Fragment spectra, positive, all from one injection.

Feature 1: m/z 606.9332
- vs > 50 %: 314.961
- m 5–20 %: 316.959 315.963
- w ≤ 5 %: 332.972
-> Reads as inorganic or metal-containing ion. (p = 0.80). RT 10.6 min.

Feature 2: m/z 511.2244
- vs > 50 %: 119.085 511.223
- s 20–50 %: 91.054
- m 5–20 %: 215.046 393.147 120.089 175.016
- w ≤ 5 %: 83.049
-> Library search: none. Candidate ion formulas, none certain: C19H35N4O12+ (score 0.20, explains 92%). By mass alone: 119.085 C9H11+, 91.054 C7H7+. RT 11.6 min.

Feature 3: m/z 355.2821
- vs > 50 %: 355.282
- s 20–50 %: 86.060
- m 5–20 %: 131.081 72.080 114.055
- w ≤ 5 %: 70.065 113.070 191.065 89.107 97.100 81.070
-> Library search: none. No formula scored well. By mass alone: 114.055 C5H8NO2+, 89.107 C4H13N2+, 86.060 C4H8NO+, 81.070 C6H9+, 72.080 C4H10N+, 70.065 C4H8N+. RT 13.8 min.

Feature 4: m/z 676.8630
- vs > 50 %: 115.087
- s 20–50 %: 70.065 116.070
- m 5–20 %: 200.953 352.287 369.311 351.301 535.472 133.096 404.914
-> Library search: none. No formula scored well. By mass alone: 116.070 C5H10NO2+, 115.087 C5H11N2O+, 70.065 C4H8N+. RT 22.6 min.

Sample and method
Organism: Burkholderia cenocepacia
Acquired on: impact II
This injection: strain: K56-2; genotype: hmgA mutant (pyomelanin-producing); method: positive mode, impact II; medium: M9 minimal medium
Dataset: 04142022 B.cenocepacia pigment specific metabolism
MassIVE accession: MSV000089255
